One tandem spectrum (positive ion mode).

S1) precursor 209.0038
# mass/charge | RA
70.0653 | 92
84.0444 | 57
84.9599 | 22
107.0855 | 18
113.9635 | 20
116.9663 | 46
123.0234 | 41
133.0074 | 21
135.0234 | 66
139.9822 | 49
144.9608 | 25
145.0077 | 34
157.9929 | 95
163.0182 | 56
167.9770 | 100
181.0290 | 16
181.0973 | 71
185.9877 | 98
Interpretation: Not annotated. Observed at 6.5 min.

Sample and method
Mass spectrometer: Q Exactive
Method: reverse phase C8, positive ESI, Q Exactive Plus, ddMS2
Run type: blank
Study: Mice GIMap Large-Intestine Positive
Repository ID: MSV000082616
